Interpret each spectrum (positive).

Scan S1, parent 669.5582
149.1338   3%;
301.2178   4%;
367.3387   4%;
369.3529   68% = C27H45+;
381.2700   3%;
669.5563   100% = C45H74NaO2+ precursor
Call: Tentatively the lipid CE 18:3 (C45H74O2, [M+Na]+). Another ion of the same compound would help confirm this. Estimated probability 0.53. Retention time: 541 s.

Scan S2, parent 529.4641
147.0454   8%;
165.0534   14% = C9H9O3+;
203.1053   8% = C13H15O2+;
221.1143   22%;
259.1680   25% = C17H23O2+;
473.4099   7%;
473.4319   3% = C32H57O2+;
529.4617   100% = C35H61O3+ precursor
Call: [M+H]+ of C35H60O3; a weak lead is CCCCCCCCCCCCCCCCCCOC(=O)C=Cc1cc(C(C)(C)C)c(O)c(C(C)(C)C)c1 or something close to it. Estimated probability 0.65. Retention time: 503 s.
Possible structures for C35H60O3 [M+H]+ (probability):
CCCCCCCCCCCCCCCCCCOC(=O)C=Cc1cc(C(C)(C)C)c(O)c(C(C)(C)C)c1 (0.65)
not listed (0.35)

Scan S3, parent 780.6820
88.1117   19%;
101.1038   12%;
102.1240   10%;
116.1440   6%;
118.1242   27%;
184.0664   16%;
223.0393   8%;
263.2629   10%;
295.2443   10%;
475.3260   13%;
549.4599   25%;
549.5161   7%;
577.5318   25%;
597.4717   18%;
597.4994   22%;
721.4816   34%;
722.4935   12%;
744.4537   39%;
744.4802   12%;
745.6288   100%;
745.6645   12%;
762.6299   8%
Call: Fragments with one fitting formula: 116.1440 C7H18N+, 88.1117 C5H14N+. Retention time: 529 s.

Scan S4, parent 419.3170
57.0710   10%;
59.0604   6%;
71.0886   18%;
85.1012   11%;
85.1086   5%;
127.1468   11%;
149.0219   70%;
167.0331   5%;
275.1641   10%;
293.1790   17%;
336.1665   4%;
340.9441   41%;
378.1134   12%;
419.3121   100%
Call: Tentative composition C26H43O4+. Another ion of the same compound would help confirm this. Retention time: 523 s.

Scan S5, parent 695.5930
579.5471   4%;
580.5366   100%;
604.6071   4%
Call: Tentative composition C41H79N2O6+. Another ion of the same compound would help confirm this. Retention time: 507 s.

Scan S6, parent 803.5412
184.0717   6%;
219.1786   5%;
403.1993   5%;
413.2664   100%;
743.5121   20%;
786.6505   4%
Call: Tentative composition C48H76NaO8+. Estimated probability 0.81. Retention time: 509 s.

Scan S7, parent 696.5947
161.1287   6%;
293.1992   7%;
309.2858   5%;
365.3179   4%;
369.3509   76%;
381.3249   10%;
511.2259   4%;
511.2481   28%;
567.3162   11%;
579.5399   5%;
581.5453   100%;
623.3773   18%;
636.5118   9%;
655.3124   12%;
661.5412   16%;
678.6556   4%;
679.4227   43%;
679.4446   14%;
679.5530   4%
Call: Tentative composition C45H78NO4+. The call may need more than this one scan. Retention time: 501 s.

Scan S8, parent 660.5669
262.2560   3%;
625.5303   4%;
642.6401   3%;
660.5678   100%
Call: Tentative composition C40H79KNO3+. Another ion of the same compound would help confirm this. Retention time: 511 s.

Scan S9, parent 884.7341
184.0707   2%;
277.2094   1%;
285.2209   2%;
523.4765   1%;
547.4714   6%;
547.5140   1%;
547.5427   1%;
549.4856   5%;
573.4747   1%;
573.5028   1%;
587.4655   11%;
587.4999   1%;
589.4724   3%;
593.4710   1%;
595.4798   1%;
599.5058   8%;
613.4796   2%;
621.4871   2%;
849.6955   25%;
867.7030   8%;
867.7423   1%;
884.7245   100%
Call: Precursor loses NH3 to 867.7030, H2O + NH3 to 849.6955. Retention time: 530 s.

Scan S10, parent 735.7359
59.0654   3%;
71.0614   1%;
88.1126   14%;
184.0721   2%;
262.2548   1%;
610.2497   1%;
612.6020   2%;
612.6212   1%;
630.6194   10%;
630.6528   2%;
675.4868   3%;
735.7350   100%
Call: Fragments with one fitting formula: 88.1126 C5H14N+. Tentative formulas, best first: C47H95N2O3+ 0.11. Retention time: 511 s.

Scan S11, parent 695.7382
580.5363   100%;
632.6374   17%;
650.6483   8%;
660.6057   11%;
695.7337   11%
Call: Reads as inorganic or metal-containing ion. Estimated probability 0.80. Retention time: 536 s.

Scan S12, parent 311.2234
275.2088   5%;
277.1826   7%;
293.2105   100% = C18H29O3+;
294.1956   7%
Call: Tentatively the lipid FA 18:3;O2 (C18H30O4, [M+H]+). Estimated probability 0.66. Retention time: 528 s.

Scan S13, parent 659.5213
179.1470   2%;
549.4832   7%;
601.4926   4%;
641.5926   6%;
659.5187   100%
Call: Tentative composition C39H72NaO6+. Another ion of the same compound would help confirm this. Retention time: 507 s.

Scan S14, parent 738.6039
369.3502   92% = C27H45+;
703.5759   5%;
703.6949   4%;
738.6049   100% = C47H80NO5+ precursor
Call: Tentative composition C47H80NO5+. A better scan would help confirm this. Estimated probability 0.75. Retention time: 514 s.

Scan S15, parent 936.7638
575.5023   20% = C37H67O4+;
599.5067   12% = C42H65NO+•;
601.5169   10% = C39H69O4+;
619.4768   3%;
621.4888   6% = C41H65O4+;
901.7269   47% = C59H97O6+;
936.7500   100%
Call: Tentative composition C59H102NO7+. Estimated probability 0.79. Retention time: 540 s.

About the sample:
Run type: pooled QC
Method: positive mode QTOF
Project: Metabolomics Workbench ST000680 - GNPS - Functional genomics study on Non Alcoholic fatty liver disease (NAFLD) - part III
Tags: Metabolomics Workbench, ST000680, MS analysis
